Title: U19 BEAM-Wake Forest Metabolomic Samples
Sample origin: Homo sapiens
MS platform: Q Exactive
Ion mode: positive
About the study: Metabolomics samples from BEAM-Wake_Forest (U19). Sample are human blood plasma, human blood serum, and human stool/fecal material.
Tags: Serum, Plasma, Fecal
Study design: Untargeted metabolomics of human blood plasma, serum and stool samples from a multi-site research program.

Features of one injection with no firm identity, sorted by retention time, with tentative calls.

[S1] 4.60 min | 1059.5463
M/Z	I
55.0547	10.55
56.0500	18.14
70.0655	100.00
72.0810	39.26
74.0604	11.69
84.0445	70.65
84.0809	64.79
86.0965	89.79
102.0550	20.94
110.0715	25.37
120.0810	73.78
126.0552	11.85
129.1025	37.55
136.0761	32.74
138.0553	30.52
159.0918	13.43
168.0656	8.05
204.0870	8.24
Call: Fragments with one fitting formula: 168.0656 C8H10NO3+, 159.0918 C10H11N2+, 138.0553 C7H8NO2+, 136.0761 C8H10NO+, 129.1025 C6H13N2O+, 126.0552 C6H8NO2+, 120.0810 C8H10N+, 110.0715 C5H8N3+, 102.0550 C4H8NO2+, 86.0965 C5H12N+, 84.0809 C5H10N+, 84.0445 C4H6NO+, 74.0604 C3H8NO+, 72.0810 C4H10N+, 70.0655 C4H8N+, 56.0500 C3H6N+, 55.0547 C4H7+. Commonly read as 136.0761 (tyrosine immonium), 120.0810 (phenylalanine immonium), 110.0715 (histidine immonium), though other structures fit.

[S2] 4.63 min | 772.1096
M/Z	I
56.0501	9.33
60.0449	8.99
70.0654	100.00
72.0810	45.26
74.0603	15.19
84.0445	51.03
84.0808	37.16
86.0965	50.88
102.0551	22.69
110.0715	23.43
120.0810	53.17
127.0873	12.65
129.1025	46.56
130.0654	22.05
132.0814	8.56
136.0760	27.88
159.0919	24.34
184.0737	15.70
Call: Fragments with one fitting formula: 159.0919 C10H11N2+, 136.0760 C8H10NO+, 132.0814 C9H10N+, 130.0654 C9H8N+, 129.1025 C6H13N2O+, 120.0810 C8H10N+, 110.0715 C5H8N3+, 102.0551 C4H8NO2+, 86.0965 C5H12N+, 84.0808 C5H10N+, 84.0445 C4H6NO+, 74.0603 C3H8NO+, 72.0810 C4H10N+, 70.0654 C4H8N+, 60.0449 C2H6NO+. Commonly read as 159.0919 (tryptophan immonium), 136.0760 (tyrosine immonium), 130.0654 (indole methylene), though other structures fit.

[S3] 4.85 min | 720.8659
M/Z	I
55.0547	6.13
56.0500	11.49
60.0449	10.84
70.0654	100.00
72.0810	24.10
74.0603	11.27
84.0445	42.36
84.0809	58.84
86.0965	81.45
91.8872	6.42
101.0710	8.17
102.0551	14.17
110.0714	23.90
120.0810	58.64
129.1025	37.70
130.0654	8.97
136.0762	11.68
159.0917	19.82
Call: Fragments with one fitting formula: 159.0917 C10H11N2+, 136.0762 C8H10NO+, 130.0654 C9H8N+, 129.1025 C6H13N2O+, 120.0810 C8H10N+, 110.0714 C5H8N3+, 102.0551 C4H8NO2+, 101.0710 C4H9N2O+, 86.0965 C5H12N+, 84.0809 C5H10N+, 84.0445 C4H6NO+, 74.0603 C3H8NO+, 72.0810 C4H10N+, 70.0654 C4H8N+, 60.0449 C2H6NO+, 56.0500 C3H6N+, 55.0547 C4H7+. Commonly read as 159.0917 (tryptophan immonium), 120.0810 (phenylalanine immonium), 110.0714 (histidine immonium), though other structures fit.

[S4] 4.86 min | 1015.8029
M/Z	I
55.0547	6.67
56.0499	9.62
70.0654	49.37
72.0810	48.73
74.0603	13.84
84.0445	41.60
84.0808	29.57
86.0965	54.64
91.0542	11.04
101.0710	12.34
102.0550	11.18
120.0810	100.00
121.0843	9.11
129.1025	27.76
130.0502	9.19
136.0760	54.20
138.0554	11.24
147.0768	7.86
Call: Fragments with one fitting formula: 147.0768 C5H11N2O3+, 138.0554 C7H8NO2+, 136.0760 C8H10NO+, 130.0502 C5H8NO3+, 129.1025 C6H13N2O+, 120.0810 C8H10N+, 102.0550 C4H8NO2+, 101.0710 C4H9N2O+, 91.0542 C7H7+, 86.0965 C5H12N+, 84.0808 C5H10N+, 84.0445 C4H6NO+, 74.0603 C3H8NO+, 72.0810 C4H10N+, 70.0654 C4H8N+, 56.0499 C3H6N+, 55.0547 C4H7+. Commonly read as 136.0760 (tyrosine immonium), 120.0810 (phenylalanine immonium), 86.0965 (leucine or isoleucine immonium), though other structures fit.

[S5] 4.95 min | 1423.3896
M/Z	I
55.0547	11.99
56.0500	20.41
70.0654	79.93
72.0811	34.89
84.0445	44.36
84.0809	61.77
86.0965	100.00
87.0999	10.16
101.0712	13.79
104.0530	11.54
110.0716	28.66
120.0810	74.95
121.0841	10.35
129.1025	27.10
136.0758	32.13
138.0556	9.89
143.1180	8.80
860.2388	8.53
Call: Fragments with one fitting formula: 143.1180 C7H15N2O+, 138.0556 C7H8NO2+, 136.0758 C8H10NO+, 129.1025 C6H13N2O+, 120.0810 C8H10N+, 110.0716 C5H8N3+, 101.0712 C4H9N2O+, 86.0965 C5H12N+, 84.0809 C5H10N+, 84.0445 C4H6NO+, 72.0811 C4H10N+, 70.0654 C4H8N+, 56.0500 C3H6N+, 55.0547 C4H7+. Commonly read as 136.0758 (tyrosine immonium), 120.0810 (phenylalanine immonium), 110.0716 (histidine immonium), though other structures fit.

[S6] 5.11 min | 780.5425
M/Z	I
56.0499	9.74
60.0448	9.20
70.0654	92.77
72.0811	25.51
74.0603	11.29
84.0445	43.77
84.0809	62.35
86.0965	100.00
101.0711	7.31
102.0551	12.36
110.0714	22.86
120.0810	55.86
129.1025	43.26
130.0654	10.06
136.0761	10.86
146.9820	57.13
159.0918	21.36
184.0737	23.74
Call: Fragments with one fitting formula: 159.0918 C10H11N2+, 136.0761 C8H10NO+, 130.0654 C9H8N+, 129.1025 C6H13N2O+, 120.0810 C8H10N+, 110.0714 C5H8N3+, 102.0551 C4H8NO2+, 101.0711 C4H9N2O+, 86.0965 C5H12N+, 84.0809 C5H10N+, 84.0445 C4H6NO+, 74.0603 C3H8NO+, 72.0811 C4H10N+, 70.0654 C4H8N+, 60.0448 C2H6NO+, 56.0499 C3H6N+. Commonly read as 159.0918 (tryptophan immonium), 120.0810 (phenylalanine immonium), 110.0714 (histidine immonium), though other structures fit.

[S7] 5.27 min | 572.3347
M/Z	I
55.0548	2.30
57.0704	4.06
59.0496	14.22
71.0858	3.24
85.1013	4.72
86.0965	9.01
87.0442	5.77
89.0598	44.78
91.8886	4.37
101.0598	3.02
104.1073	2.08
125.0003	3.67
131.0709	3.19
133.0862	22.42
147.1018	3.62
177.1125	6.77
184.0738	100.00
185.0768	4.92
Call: Candidate ion formulas, none certain: C29H51NO8P+ (87% of fragment height). Fragments with one fitting formula: 133.0862 C6H13O3+, 89.0598 C4H9O2+, 87.0442 C4H7O2+, 86.0965 C5H12N+, 59.0496 C3H7O+. Commonly read as 133.0862 (polyethylene glycol unit), 89.0598 (polyethylene glycol unit), though other structures fit.

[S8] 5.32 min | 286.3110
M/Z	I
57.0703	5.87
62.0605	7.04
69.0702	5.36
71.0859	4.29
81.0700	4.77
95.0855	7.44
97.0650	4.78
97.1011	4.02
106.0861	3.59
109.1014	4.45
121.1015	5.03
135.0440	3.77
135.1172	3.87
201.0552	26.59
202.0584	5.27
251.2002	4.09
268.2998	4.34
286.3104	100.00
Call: The ion is C18H40NO+. A better scan would help confirm this.
